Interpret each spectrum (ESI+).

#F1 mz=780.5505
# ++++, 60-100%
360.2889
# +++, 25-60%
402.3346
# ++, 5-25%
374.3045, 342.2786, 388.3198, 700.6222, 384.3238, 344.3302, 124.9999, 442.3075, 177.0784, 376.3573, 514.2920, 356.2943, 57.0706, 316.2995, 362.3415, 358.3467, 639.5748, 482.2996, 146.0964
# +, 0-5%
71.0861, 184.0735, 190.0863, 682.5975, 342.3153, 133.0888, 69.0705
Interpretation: Best ion formula, uncertain: C42H80NNaO8P+. This scan alone may not settle the call. Observed at 203 s.
Peaks:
- 57.0706 C4H9+
- 71.0861 C5H11+
- 146.0964 C10H12N+
- 190.0863 C11H12NO2+
- 344.3302 C22H43NNa+
- 360.2889 C21H39NNaO2+
- 374.3045 C22H41NNaO2+
- 384.3238 C24H43NNaO+
- 388.3198 C23H43NNaO2+
- 402.3346 C24H45NNaO2+
- 514.2920 C24H46NNaO7P+

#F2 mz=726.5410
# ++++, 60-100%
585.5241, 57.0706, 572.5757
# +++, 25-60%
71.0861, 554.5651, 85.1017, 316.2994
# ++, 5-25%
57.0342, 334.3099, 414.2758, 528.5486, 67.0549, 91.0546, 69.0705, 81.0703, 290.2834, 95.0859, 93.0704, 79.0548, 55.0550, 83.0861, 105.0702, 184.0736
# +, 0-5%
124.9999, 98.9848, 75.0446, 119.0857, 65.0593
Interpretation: Best ion formula, uncertain: C41H77NO7P+. Likely class: Glycerophospholipids. Observed at 210 s.
Peaks:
- 55.0550 C4H7+
- 57.0342 C3H5O+
- 57.0706 C4H9+
- 67.0549 C5H7+
- 69.0705 C5H9+
- 71.0861 C5H11+
- 75.0446 C3H7O2+
- 79.0548 C6H7+
- 81.0703 C6H9+
- 83.0861 C6H11+
- 85.1017 C6H13+
- 91.0546 C7H7+
- 93.0704 C7H9+
- 95.0859 C7H11+
- 98.9848 H4O4P+
- 105.0702 C8H9+
- 119.0857 C9H11+
- 124.9999 C2H6O4P+
- 184.0736 C5H15NO4P+
- 572.5757 C39H74NO+
- 585.5241 C39H69O3+

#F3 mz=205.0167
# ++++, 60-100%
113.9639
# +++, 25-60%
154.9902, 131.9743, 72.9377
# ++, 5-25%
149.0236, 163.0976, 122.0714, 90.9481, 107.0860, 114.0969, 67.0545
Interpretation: Likely inorganic or metal-containing ion. Observed at 266 s.

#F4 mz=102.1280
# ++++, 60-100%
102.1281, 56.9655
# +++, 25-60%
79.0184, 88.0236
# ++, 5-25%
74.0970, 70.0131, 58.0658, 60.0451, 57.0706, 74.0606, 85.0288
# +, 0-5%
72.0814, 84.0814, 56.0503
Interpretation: Ion formula C6H16N+; adduct and structure open. This scan alone may not settle the call. Much of the strong signal is not assigned to this ion. Observed at 117 s.

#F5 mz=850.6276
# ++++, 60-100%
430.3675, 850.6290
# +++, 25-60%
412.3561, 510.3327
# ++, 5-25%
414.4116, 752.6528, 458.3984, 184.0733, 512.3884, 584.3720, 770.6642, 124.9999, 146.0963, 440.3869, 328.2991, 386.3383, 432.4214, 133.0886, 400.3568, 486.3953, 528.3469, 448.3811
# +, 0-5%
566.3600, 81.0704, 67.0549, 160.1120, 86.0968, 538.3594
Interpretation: Losses from the precursor: HPO3 to 770.6642, H3PO4 to 752.6528. By mass alone: 146.0963 C10H12N+. Observed at 214 s.

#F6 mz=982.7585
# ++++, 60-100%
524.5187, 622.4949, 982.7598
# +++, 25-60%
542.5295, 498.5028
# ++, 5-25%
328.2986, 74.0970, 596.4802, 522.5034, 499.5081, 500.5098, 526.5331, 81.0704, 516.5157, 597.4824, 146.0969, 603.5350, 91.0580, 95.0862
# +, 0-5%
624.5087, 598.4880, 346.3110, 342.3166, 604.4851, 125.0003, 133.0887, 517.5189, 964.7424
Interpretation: By mass alone: 146.0969 C10H12N+, 95.0862 C7H11+, 81.0704 C6H9+, 74.0970 C4H12N+. Observed at 263 s.

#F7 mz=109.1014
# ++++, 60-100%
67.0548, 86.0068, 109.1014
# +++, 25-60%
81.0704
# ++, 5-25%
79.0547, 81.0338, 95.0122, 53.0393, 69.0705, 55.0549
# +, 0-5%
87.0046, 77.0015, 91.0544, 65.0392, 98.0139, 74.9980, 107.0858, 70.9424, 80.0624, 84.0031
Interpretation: Best ion formula, uncertain: C8H13+. Observed at 125 s.
Peaks:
- 53.0393 C4H5+
- 55.0549 C4H7+
- 65.0392 C5H5+
- 67.0548 C5H7+
- 69.0705 C5H9+
- 79.0547 C6H7+
- 81.0704 C6H9+
- 109.1014 C8H13+ precursor

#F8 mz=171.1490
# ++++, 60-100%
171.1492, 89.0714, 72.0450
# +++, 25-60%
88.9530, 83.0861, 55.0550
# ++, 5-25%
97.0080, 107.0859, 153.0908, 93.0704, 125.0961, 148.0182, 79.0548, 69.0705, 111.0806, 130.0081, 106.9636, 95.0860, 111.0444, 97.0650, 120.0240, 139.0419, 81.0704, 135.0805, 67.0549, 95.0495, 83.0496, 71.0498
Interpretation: Likely formula C9H18N2O ([M+H]+, ion C9H19N2O+). Observed at 129 s.
Peaks:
- 55.0550 C4H7+
- 67.0549 C5H7+
- 69.0705 C5H9+
- 71.0498 C4H7O+
- 72.0450 C3H6NO+
- 79.0548 C6H7+
- 81.0704 C6H9+
- 83.0496 C5H7O+
- 83.0861 C6H11+
- 89.0714 C3H9N2O+
- 93.0704 C7H9+
- 95.0860 C7H11+
- 97.0650 C6H9O+
- 107.0859 C8H11+
- 111.0806 C7H11O+
- 125.0961 C8H13O+
- 171.1492 C9H19N2O+ precursor

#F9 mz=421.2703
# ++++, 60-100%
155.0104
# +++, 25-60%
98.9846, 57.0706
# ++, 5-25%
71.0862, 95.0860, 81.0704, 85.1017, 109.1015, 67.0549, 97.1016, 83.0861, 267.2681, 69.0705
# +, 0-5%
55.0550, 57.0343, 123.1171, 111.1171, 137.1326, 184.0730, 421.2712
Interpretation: Best ion formula, uncertain: C21H42O6P+. Likely class: Glycerophospholipids. Observed at 219 s.
Possible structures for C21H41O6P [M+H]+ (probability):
- CPA(18:0/0:0), CCCCCCCCCCCCCCCCCC(=O)OCC1COP(=O)(O)O1: 41%
- something else: 59%
Peaks:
- 55.0550 C4H7+
- 57.0343 C3H5O+
- 57.0706 C4H9+
- 67.0549 C5H7+
- 69.0705 C5H9+
- 71.0862 C5H11+
- 81.0704 C6H9+
- 83.0861 C6H11+
- 85.1017 C6H13+
- 95.0860 C7H11+
- 97.1016 C7H13+
- 98.9846 H4O4P+
- 109.1015 C8H13+
- 111.1171 C8H15+
- 123.1171 C9H15+
- 155.0104 C3H8O5P+
- 267.2681 C18H35O+
- 421.2712 C21H42O6P+ precursor

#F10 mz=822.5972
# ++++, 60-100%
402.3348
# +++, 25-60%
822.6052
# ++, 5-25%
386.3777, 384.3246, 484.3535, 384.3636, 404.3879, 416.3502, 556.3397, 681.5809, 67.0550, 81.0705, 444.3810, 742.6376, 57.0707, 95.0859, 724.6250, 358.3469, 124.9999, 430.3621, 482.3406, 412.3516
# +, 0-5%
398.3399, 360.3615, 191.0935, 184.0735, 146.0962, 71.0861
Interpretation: Best ion formula, uncertain: C47H85NO8P+. Observed at 259 s.
Peaks:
- 57.0707 C4H9+
- 67.0550 C5H7+
- 81.0705 C6H9+
- 95.0859 C7H11+
- 124.9999 C2H6O4P+
- 146.0962 C10H12N+
- 184.0735 C5H15NO4P+
- 358.3469 C25H44N+
- 384.3636 C27H46N+
- 386.3777 C27H48N+
- 482.3406 C27H49NO4P+
- 556.3397 C29H51NO7P+
- 724.6250 C47H82NO4+
- 742.6376 C47H84NO5+
- 822.6052 C47H85NO8P+ precursor

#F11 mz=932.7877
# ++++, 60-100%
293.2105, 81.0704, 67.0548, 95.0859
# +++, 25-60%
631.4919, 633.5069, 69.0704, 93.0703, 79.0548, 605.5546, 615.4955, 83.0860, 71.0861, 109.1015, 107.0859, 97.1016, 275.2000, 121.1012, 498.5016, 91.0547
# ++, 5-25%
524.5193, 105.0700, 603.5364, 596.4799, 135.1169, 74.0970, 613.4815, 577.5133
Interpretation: By mass alone: 135.1169 C10H15+, 121.1012 C9H13+, 109.1015 C8H13+, 107.0859 C8H11+, 105.0700 C8H9+, 97.1016 C7H13+, 95.0859 C7H11+, 93.0703 C7H9+, 91.0547 C7H7+, 83.0860 C6H11+, 81.0704 C6H9+, 79.0548 C6H7+, 74.0970 C4H12N+, 71.0861 C5H11+, 69.0704 C5H9+, 67.0548 C5H7+. Possible markers: 91.0547 (benzyl or tropylium). Observed at 264 s.

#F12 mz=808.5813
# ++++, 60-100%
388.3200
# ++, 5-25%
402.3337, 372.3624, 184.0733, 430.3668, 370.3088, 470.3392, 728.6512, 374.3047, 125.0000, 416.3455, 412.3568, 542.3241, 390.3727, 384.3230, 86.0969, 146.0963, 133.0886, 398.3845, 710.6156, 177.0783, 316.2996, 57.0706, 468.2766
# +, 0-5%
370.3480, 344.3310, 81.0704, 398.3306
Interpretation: A weak lead: PC 38:5, C46H82NO8P, [M+H]+. Observed at 208 s.
Peaks:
- 57.0706 C4H9+
- 81.0704 C6H9+
- 86.0969 C5H12N+
- 125.0000 C2H6O4P+
- 146.0963 C10H12N+
- 184.0733 C5H15NO4P+
- 316.2996 C22H38N+
- 344.3310 C24H42N+
- 370.3480 C26H44N+
- 372.3624 C26H46N+
- 390.3727 C26H48NO+
- 470.3392 C26H49NO4P+
- 542.3241 C28H49NO7P+

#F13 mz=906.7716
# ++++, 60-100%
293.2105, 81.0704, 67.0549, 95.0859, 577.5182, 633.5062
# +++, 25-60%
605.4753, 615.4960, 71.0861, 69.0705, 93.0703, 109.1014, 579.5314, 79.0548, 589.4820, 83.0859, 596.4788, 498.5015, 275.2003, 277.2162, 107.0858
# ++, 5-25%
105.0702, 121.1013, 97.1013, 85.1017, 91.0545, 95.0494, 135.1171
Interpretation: By mass alone: 135.1171 C10H15+, 121.1013 C9H13+, 109.1014 C8H13+, 107.0858 C8H11+, 105.0702 C8H9+, 97.1013 C7H13+, 95.0859 C7H11+, 95.0494 C6H7O+, 93.0703 C7H9+, 91.0545 C7H7+, 85.1017 C6H13+, 83.0859 C6H11+, 81.0704 C6H9+, 79.0548 C6H7+, 71.0861 C5H11+, 69.0705 C5H9+, 67.0549 C5H7+. Possible markers: 91.0545 (benzyl or tropylium). Observed at 262 s.

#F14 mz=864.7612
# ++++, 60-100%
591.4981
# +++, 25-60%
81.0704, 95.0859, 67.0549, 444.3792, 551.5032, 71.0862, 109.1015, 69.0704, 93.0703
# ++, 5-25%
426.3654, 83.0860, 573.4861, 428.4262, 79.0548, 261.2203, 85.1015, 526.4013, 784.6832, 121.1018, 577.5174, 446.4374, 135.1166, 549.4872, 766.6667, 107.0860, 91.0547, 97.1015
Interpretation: Best ion formula, uncertain: C53H102NO7+. Observed at 260 s.
Peaks:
- 67.0549 C5H7+
- 69.0704 C5H9+
- 71.0862 C5H11+
- 79.0548 C6H7+
- 81.0704 C6H9+
- 83.0860 C6H11+
- 85.1015 C6H13+
- 91.0547 C7H7+
- 93.0703 C7H9+
- 95.0859 C7H11+
- 97.1015 C7H13+
- 107.0860 C8H11+
- 109.1015 C8H13+
- 121.1018 C9H13+
- 135.1166 C10H15+
- 428.4262 C30H54N+
- 446.4374 C30H56NO+
- 549.4872 C35H65O4+
- 551.5032 C35H67O4+
- 591.4981 C37H67O5+
- 784.6832 C50H90NO5+

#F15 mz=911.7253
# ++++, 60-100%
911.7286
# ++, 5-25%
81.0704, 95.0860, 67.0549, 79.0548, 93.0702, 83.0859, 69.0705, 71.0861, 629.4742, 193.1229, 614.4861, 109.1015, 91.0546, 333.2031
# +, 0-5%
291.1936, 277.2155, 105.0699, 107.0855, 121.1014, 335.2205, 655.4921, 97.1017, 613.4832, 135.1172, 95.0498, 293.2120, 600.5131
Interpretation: By mass alone: 135.1172 C10H15+, 121.1014 C9H13+, 109.1015 C8H13+, 107.0855 C8H11+, 105.0699 C8H9+, 97.1017 C7H13+, 95.0860 C7H11+, 95.0498 C6H7O+, 93.0702 C7H9+, 91.0546 C7H7+, 83.0859 C6H11+, 81.0704 C6H9+, 79.0548 C6H7+, 71.0861 C5H11+, 69.0705 C5H9+, 67.0549 C5H7+. Possible markers: 91.0546 (benzyl or tropylium). Observed at 254 s.

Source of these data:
Mass spectrometer: Q Exactive Plus
Method: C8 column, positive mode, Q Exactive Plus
Run type: blank
Project: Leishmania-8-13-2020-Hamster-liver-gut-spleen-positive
